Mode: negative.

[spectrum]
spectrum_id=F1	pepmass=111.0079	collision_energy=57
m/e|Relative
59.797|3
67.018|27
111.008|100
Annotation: Likely formula C5H4O3 ([M-H]-, ion C5H3O3-). A better scan would help confirm this. It comes off at 2.6 min.
Chance of each structure for C5H4O3 [M-H]-: 0.32 3-Furoic acid, O=C(O)c1ccoc1; 0.05 5-oxo-2H-furan-3-carbaldehyde, O=CC1=CC(=O)OC1; 0.04 2-Furoic acid, O=C(O)c1ccco1; 0.59 none of these
Peak assignments: 67.018 = C4H3O- loss of CO2; 111.008 = precursor

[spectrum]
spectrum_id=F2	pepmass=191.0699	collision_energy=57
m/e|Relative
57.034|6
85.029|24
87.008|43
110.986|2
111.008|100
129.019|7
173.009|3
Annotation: Ranked ion formulas (unconfirmed): C11H11O3- (78% of fragment height). Top candidate: [M-H]- of C11H12O3. Assuming C11H11O3-: assigned ions: 111.008 C5H3O3-, 87.008 C3H3O3-, 85.029 C4H5O2-, 57.034 C3H5O-. The spectrum may be mixed. It comes off at 2.6 min.

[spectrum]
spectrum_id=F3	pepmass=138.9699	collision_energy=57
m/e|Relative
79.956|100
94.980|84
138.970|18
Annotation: [M-H]- of C2H4O5S, probably Sulfoacetic acid, O=C(O)CS(=O)(=O)O. It comes off at 2.7 min.
Chance of each structure for C2H4O5S [M-H]-: 0.80 Sulfoacetic acid, O=C(O)CS(=O)(=O)O; 0.20 none of these
Peak assignments: 94.980 = CH3O3S- loss of CO2; 138.970 = precursor

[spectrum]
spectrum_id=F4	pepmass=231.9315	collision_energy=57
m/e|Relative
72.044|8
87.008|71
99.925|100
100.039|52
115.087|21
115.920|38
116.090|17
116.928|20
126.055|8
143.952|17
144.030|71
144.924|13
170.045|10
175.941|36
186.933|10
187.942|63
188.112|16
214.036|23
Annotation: Reads as inorganic or metal-containing ion. A better scan would help confirm this. It comes off at 2.7 min.

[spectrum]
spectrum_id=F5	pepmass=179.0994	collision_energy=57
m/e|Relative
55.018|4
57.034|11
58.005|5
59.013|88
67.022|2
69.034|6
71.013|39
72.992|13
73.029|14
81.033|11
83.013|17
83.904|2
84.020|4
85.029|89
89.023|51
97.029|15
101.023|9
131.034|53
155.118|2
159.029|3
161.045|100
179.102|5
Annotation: Not annotated. The spectrum may be mixed. It comes off at 2.7 min.

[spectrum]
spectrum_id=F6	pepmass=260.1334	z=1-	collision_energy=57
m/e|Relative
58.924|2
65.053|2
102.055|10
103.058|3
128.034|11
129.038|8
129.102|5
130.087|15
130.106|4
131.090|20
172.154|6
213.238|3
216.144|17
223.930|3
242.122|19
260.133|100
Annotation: Ion formula C11H19N2O5-; adduct and structure open. What was isolated is the M+1 isotope of that ion. It comes off at 2.6 min.

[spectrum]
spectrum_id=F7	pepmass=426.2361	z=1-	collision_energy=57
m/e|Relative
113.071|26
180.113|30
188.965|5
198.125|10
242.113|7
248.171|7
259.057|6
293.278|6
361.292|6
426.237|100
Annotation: Not annotated. It comes off at 2.6 min.

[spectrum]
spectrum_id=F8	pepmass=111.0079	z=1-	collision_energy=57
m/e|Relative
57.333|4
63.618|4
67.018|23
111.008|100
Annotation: Likely formula C5H4O3 ([M-H]-, ion C5H3O3-). A better scan would help confirm this. It comes off at 2.7 min.
Chance of each structure for C5H4O3 [M-H]-: 0.08 Citraconic anhydride, CC1=CC(=O)OC1=O; 0.05 2-Furoic acid, O=C(O)c1ccco1; 0.04 4-hydroxy-5-methylidenefuran-2-one, C=C1OC(=O)C=C1O; 0.03 3-Furoic acid, O=C(O)c1ccoc1; 0.80 none of these
Peak assignments: 67.018 = C4H3O- loss of CO2; 111.008 = precursor

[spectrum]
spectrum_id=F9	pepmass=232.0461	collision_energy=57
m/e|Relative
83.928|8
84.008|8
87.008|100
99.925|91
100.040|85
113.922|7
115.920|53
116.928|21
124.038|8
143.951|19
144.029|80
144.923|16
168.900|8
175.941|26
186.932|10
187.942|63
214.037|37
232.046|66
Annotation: Likely formula C8H11NO7 ([M-H]-, ion C8H10NO7-). It comes off at 2.7 min.

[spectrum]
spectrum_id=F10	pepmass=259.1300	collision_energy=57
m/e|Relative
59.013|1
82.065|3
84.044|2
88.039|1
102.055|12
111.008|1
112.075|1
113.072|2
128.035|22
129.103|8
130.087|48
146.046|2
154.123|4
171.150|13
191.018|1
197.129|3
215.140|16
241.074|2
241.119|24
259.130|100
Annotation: Tentatively Leu-Glu, CC(C)CC(N)C(=O)NC(CCC(=O)O)C(=O)O or a related isomer (C11H20N2O5, [M-H]-). It comes off at 2.6 min.
Chance of each structure for C11H20N2O5 [M-H]-: 0.10 Leu-Glu, CC(C)CC(N)C(=O)NC(CCC(=O)O)C(=O)O; 0.07 Isoleucylglutamate, CCC(C)C(N)C(=O)NC(CCC(=O)O)C(=O)O; 0.83 none of these
Peak assignments: 82.065 = C5H8N-; 84.044 = C4H6NO-; 102.055 = C4H8NO2-; 113.072 = C5H9N2O-; 128.035 = C5H6NO3-; 129.103 = C6H13N2O-; 130.087 = C6H12NO2-; 154.123 = C9H16NO-; 171.150 = C9H19N2O- loss of C2O4; 197.129 = C10H17N2O2- loss of CH2O3; 215.140 = C10H19N2O3- loss of CO2; 241.119 = C11H17N2O4- loss of H2O; 259.130 = precursor

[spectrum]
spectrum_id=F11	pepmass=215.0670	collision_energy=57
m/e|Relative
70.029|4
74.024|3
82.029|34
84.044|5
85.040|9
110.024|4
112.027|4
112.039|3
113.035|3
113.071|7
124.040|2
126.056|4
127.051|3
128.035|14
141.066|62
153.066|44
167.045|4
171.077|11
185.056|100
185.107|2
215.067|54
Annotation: [M-H]- of C8H12N2O5; probably O=C1CCC(C(=O)NC(CO)C(=O)O)N1 or a near isomer. Likely class: Carboxylic acids and derivatives. It comes off at 2.6 min.
Chance of each structure for C8H12N2O5 [M-H]-: 0.72 O=C1CCC(C(=O)NC(CO)C(=O)O)N1; 0.28 none of these
Peak assignments: 82.029 = C4H4NO-; 84.044 = C4H6NO-; 85.040 = C3H5N2O-; 110.024 = C5H4NO2-; 113.071 = C5H9N2O-; 128.035 = C5H6NO3- loss of C3H5NO2; 141.066 = C6H9N2O2- loss of C2H2O3; 153.066 = C7H9N2O2- loss of CH2O3; 171.077 = C7H11N2O3- loss of CO2; 185.056 = C7H9N2O4- loss of CH2O; 215.067 = precursor

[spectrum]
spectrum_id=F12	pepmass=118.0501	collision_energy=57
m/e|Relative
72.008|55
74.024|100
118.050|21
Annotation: C4H9NO3, seen as [M-H]-; assigned to threonine, CC(O)C(N)C(=O)O. Likely class: Carboxylic acids and derivatives. It comes off at 2.7 min.
Chance of each structure for C4H9NO3 [M-H]-: 0.93 threonine, CC(O)C(N)C(=O)O; 0.07 none of these
Peak assignments: 72.008 = C2H2NO2- loss of C2H6O; 74.024 = C2H4NO2- glycinate; 118.050 = precursor

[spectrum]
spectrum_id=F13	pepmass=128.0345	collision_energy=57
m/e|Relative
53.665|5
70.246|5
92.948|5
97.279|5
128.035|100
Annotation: Ion formula C5H6NO3-; adduct and structure open. A better scan would help confirm this. It comes off at 2.7 min.

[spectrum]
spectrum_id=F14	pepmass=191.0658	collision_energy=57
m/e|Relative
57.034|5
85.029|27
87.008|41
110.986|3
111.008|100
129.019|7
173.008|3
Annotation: Ion formula probably C6H11N2O5-. The spectrum may be mixed. It comes off at 2.6 min.
Peak assignments: 57.034 = C3H5O-; 85.029 = C4H5O2-; 87.008 = C3H3O3-; 111.008 = C5H3O3- loss of CH8N2O2; 129.019 = C5H5O4- loss of CH6N2O

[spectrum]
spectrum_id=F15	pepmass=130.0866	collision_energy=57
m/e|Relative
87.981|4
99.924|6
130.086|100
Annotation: Ion formula probably C6H12NO2-. A better scan would help confirm this. It comes off at 2.7 min.

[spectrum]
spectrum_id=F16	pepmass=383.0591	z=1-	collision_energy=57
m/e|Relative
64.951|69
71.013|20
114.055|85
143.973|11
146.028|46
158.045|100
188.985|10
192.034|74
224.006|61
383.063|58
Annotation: Small ions: 71.013 C3H3O2-. Ranked ion formulas (unconfirmed): C12H19N2O8S2- (100% of fragment height). It comes off at 2.7 min.

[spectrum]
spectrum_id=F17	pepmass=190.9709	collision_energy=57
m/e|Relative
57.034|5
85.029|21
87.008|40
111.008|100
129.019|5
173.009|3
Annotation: No confident match or formula. The spectrum may be mixed. It comes off at 2.6 min.

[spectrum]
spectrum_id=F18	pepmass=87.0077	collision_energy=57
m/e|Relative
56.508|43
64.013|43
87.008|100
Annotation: Ion formula C3H3O3-; adduct and structure open. This ion alone may not settle the call. It comes off at 2.6 min.

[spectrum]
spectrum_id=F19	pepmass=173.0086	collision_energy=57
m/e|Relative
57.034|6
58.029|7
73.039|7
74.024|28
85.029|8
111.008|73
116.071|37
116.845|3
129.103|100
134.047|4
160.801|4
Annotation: Likely formula C6H6O6 ([M-H]-, ion C6H5O6-). The spectrum may be mixed. It comes off at 2.6 min.

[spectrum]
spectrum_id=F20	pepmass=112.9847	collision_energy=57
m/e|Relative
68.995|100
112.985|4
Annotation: [M-H]- of C2HF3O2, probably Trifluoroacetic acid, O=C(O)C(F)(F)F. A better scan would help confirm this. It comes off at 2.6 min.
Chance of each structure for C2HF3O2 [M-H]-: 0.76 Trifluoroacetic acid, O=C(O)C(F)(F)F; 0.24 none of these
Peak assignments: 68.995 = CF3- loss of CO2; 112.985 = precursor

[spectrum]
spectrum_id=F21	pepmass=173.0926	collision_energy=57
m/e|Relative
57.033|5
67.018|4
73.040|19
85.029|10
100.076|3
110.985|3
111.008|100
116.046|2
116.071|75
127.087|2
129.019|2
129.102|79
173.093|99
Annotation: Tentatively Gly-Val, CC(C)C(NC(=O)CN)C(=O)O or a related isomer (C7H14N2O3, [M-H]-). It comes off at 2.6 min.
Chance of each structure for C7H14N2O3 [M-H]-: 0.69 Gly-Val, CC(C)C(NC(=O)CN)C(=O)O; 0.04 Glycylnorvaline, CCCC(NC(=O)CN)C(=O)O; 0.27 none of these
Peak assignments: 57.033 = C3H5O-; 67.018 = C4H3O-; 73.040 = C2H5N2O-; 85.029 = C4H5O2- loss of C3H8N2O; 116.071 = C5H10NO2- loss of C2H3NO; 129.102 = C6H13N2O- loss of CO2; 173.093 = precursor

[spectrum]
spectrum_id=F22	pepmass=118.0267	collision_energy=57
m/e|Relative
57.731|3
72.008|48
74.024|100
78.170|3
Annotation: Ion formula probably C2H4N3O3-. A better scan would help confirm this. The spectrum may be mixed. It comes off at 2.7 min.

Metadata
Mass spectrometer: Thermo Q Exactive HF hybrid Orbitrap
This injection: material: bacterial growth medium; dose: 20 µM; run type: medium control; treatment: CGS12066Bdimaleate; medium: Brain Heart Infusion; sample source: bacterial growth media
Data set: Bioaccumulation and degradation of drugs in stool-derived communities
